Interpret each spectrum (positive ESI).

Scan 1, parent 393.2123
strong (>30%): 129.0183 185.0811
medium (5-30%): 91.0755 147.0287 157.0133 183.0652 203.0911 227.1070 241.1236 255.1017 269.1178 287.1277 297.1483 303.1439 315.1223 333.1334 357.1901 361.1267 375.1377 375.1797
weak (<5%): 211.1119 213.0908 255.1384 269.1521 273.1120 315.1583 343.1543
Best ion formula, uncertain: C18H33O9+. RT = 392 s.
Peak assignments: 91.0755 C4H11O2+; 129.0183 C5H5O4+; 147.0287 C5H7O5+; 157.0133 C6H5O5+; 183.0652 C9H11O4+; 185.0811 C9H13O4+; 203.0911 C9H15O5+; 211.1119 C15H15O+; 213.0908 C14H13O2+; 303.1439 C14H23O7+; 357.1901 C18H29O7+

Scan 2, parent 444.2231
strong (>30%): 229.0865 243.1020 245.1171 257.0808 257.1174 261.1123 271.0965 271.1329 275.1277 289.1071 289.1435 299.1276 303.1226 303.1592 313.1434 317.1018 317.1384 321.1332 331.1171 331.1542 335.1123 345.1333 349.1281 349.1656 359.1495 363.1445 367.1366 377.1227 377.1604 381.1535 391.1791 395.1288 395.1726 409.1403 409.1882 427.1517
C21H34NO9+; most likely C21H30O9 as [M+NH4]+. No structure assigned. RT = 393 s

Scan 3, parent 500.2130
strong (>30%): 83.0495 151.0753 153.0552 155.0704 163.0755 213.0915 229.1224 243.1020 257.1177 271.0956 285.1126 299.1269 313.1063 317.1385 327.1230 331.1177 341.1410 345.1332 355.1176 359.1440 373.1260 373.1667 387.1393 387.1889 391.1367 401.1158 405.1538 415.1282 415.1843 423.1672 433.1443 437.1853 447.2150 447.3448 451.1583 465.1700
Composition C23H34NO11+; not identified further. RT = 394 s

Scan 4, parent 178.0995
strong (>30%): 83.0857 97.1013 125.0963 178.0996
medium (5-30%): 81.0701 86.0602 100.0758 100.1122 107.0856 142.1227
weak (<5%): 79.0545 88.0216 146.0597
[M+H]+ of C8H16ClNO; best candidate, uncertain: 8-chlorooctanamide, NC(=O)CCCCCCCCl. RT = 397 s.
Candidates for C8H16ClNO [M+H]+, with the chance of each: 8-chlorooctanamide, NC(=O)CCCCCCCCl 0.64; none of these 0.36
Peak assignments: 79.0545 C6H7+; 81.0701 C6H9+; 83.0857 C6H11+; 86.0602 C4H8NO+; 97.1013 C7H13+; 100.0758 C5H10NO+; 100.1122 C6H14N+; 142.1227 C8H16NO+; 178.0996 precursor

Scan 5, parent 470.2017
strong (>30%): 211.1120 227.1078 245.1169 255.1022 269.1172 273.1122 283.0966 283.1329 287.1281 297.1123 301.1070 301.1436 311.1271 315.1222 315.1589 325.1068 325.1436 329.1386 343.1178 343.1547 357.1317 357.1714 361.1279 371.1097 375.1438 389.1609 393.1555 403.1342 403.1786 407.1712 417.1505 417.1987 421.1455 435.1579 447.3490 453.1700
Composition C22H32NO10+; not identified further. RT = 397 s.
Peak assignments: 211.1120 C15H15O+; 227.1078 C15H15O2+; 245.1169 C15H17O3+; 255.1022 C16H15O3+; 273.1122 C16H17O4+; 287.1281 C17H19O4+; 301.1436 C18H21O4+; 311.1271 C19H19O4+; 315.1589 C19H23O4+; 325.1068 C19H17O5+; 325.1436 C20H21O4+; 329.1386 C19H21O5+; 343.1178 C19H19O6+; 343.1547 C20H23O5+; 361.1279 C19H21O7+; 375.1438 C20H23O7+; 389.1609 C21H25O7+; 393.1555 C20H25O8+; 407.1712 C21H27O8+; 417.1987 C19H31NO9+•

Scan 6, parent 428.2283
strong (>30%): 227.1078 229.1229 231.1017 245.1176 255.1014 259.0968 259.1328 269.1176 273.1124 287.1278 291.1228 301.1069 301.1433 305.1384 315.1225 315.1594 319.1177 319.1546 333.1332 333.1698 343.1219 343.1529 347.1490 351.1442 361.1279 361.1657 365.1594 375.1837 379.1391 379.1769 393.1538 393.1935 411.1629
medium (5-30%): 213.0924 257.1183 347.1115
C21H34NO8+; most likely C21H30O8 as [M+NH4]+. No structure assigned. RT = 398 s

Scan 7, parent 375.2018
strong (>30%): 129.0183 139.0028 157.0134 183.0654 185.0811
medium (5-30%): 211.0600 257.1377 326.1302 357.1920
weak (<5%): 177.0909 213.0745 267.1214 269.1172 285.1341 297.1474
C18H31O8+; most likely C18H30O8 as [M+H]+. No structure assigned. RT = 406 s.
Peak assignments: 129.0183 C5H5O4+; 157.0134 C6H5O5+; 177.0909 C11H13O2+; 183.0654 C9H11O4+; 185.0811 C9H13O4+; 257.1377 C13H21O5+; 285.1341 C14H21O6+; 357.1920 C18H29O7+

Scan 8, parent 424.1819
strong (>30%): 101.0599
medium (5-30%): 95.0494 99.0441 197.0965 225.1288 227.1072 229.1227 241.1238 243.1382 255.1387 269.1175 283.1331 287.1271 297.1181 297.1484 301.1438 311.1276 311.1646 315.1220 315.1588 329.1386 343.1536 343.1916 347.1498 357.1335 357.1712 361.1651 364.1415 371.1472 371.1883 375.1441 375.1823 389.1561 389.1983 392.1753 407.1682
By mass alone: 101.0599 C5H9O2+, 99.0441 C5H7O2+, 95.0494 C6H7O+. No formula scored well. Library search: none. RT = 410 s

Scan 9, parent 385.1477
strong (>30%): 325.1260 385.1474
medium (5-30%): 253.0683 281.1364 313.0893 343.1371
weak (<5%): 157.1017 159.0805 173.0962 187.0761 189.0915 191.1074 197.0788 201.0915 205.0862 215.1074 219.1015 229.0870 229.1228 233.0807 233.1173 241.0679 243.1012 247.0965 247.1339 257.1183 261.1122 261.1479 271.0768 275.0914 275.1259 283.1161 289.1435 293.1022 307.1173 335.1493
C16H26NaO9+; most likely C16H26O9 as [M+Na]+. No structure assigned. RT = 410 s.
Peak assignments: 157.1017 C12H13+; 159.0805 C11H11O+; 173.0962 C12H13O+; 187.0761 C12H11O2+; 189.0915 C12H13O2+; 191.1074 C12H15O2+; 197.0788 C8H14NaO4+; 201.0915 C13H13O2+; 205.0862 C12H13O3+; 215.1074 C14H15O2+; 219.1015 C13H15O3+; 229.0870 C14H13O3+; 229.1228 C15H17O2+; 233.0807 C13H13O4+; 233.1173 C14H17O3+; 241.0679 C9H14NaO6+; 243.1012 C15H15O3+; 247.0965 C14H15O4+; 247.1339 C15H19O3+; 253.0683 C10H14NaO6+; 261.1122 C15H17O4+; 275.0914 C15H15O5+; 275.1259 C14H20NaO4+; 281.1364 C13H22NaO5+; 283.1161 C12H20NaO6+; 293.1022 C15H17O6+; 307.1173 C16H19O6+; 313.0893 C12H18NaO8+; 325.1260 C14H22NaO7+; 343.1371 C14H24NaO8+; 385.1474 precursor

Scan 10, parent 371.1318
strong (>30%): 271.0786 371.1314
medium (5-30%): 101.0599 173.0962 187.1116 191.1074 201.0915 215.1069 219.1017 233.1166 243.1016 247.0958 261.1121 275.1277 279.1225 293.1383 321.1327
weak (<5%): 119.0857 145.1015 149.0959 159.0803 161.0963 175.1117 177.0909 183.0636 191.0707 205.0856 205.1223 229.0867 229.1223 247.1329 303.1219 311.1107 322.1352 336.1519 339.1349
C15H24NaO9+; most likely C15H24O9 as [M+Na]+. No structure assigned. RT = 416 s.
Peak assignments: 101.0599 C5H9O2+; 119.0857 C9H11+; 145.1015 C11H13+; 149.0959 C10H13O+; 159.0803 C11H11O+; 161.0963 C11H13O+; 173.0962 C12H13O+; 175.1117 C12H15O+; 177.0909 C11H13O2+; 183.0636 C7H12NaO4+; 187.1116 C13H15O+; 191.0707 C11H11O3+; 191.1074 C12H15O2+; 201.0915 C13H13O2+; 205.0856 C12H13O3+; 205.1223 C13H17O2+; 215.1069 C14H15O2+; 219.1017 C13H15O3+; 229.0867 C14H13O3+; 233.1166 C14H17O3+; 247.0958 C14H15O4+; 271.0786 C10H16NaO7+; 279.1225 C15H19O5+; 311.1107 C13H20NaO7+; 371.1314 precursor

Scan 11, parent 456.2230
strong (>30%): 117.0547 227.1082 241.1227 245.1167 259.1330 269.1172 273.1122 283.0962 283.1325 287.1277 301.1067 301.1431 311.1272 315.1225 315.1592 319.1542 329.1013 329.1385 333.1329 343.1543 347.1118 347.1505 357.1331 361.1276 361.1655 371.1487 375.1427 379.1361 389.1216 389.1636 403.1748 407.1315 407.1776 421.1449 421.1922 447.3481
C22H34NO9+; most likely C22H30O9 as [M+NH4]+. No structure assigned. RT = 420 s

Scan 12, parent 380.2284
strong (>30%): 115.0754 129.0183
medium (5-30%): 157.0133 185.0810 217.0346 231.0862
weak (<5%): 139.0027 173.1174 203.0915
C17H34NO8+; most likely C17H30O8 as [M+NH4]+. No structure assigned. RT = 423 s.
Peak assignments: 115.0754 C6H11O2+; 129.0183 C5H5O4+; 157.0133 C6H5O5+; 173.1174 C9H17O3+; 185.0810 C9H13O4+; 203.0915 C9H15O5+

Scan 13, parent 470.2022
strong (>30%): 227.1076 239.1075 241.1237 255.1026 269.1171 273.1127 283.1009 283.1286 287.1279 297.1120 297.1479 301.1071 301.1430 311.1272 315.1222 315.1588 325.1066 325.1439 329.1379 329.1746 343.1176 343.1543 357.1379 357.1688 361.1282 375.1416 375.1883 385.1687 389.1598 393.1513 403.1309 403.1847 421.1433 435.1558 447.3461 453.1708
Composition C22H32NO10+; not identified further. RT = 424 s.
Peak assignments: 227.1076 C15H15O2+; 239.1075 C16H15O2+; 255.1026 C16H15O3+; 273.1127 C16H17O4+; 287.1279 C17H19O4+; 297.1479 C19H21O3+; 301.1430 C18H21O4+; 311.1272 C19H19O4+; 315.1588 C19H23O4+; 325.1066 C19H17O5+; 325.1439 C20H21O4+; 329.1379 C19H21O5+; 329.1746 C20H25O4+; 343.1176 C19H19O6+; 343.1543 C20H23O5+; 357.1688 C21H25O5+; 361.1282 C19H21O7+; 375.1883 C17H29NO8+•; 389.1598 C21H25O7+; 403.1847 C18H29NO9+•

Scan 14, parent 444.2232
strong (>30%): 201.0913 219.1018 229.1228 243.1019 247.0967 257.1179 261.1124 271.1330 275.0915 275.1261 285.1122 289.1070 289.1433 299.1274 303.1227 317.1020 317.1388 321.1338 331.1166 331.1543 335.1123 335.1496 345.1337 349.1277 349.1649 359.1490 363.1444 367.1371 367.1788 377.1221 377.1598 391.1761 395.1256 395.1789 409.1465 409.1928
C21H34NO9+; most likely C21H30O9 as [M+NH4]+. No structure assigned. RT = 425 s

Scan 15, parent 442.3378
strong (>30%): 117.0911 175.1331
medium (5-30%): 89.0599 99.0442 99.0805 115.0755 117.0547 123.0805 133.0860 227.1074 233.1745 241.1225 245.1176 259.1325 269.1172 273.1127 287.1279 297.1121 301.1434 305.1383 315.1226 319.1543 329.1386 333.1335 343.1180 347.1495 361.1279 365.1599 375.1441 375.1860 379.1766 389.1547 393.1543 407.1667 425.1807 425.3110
Likely PPG (7), CC(O)COC(C)COC(C)COC(C)COC(C)COC(C)COC(C)CO or a close isomer (C21H44O8, [M+NH4]+). RT = 425 s.
Candidates for C21H44O8 [M+NH4]+, with the chance of each: PPG (7), CC(O)COC(C)COC(C)COC(C)COC(C)COC(C)COC(C)CO 0.16; none of these 0.84
Peak assignments: 89.0599 C4H9O2+; 99.0442 C5H7O2+; 99.0805 C6H11O+; 115.0755 C6H11O2+; 117.0547 C5H9O3+; 117.0911 C6H13O2+; 123.0805 C8H11O+; 133.0860 C6H13O3+; 175.1331 C9H19O3+; 233.1745 C12H25O4+; 425.3110 C21H45O8+

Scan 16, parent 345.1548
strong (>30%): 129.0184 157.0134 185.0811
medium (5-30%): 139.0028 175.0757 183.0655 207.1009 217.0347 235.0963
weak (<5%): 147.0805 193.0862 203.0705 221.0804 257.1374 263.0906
C16H25O8+; most likely C16H24O8 as [M+H]+. No structure assigned. RT = 426 s.
Peak assignments: 129.0184 C5H5O4+; 147.0805 C10H11O+; 157.0134 C6H5O5+; 175.0757 C11H11O2+; 183.0655 C9H11O4+; 185.0811 C9H13O4+; 193.0862 C11H13O3+; 207.1009 C12H15O3+; 217.0347 C8H9O7+; 235.0963 C13H15O4+

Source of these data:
Study organism: Coral reef
This injection: material: seawater exudate (dissolved organic matter); setting: coral reef, Mo'orea (mesocosm incubation)
Data set: IIN - Coral Reef Metabolites Moorea
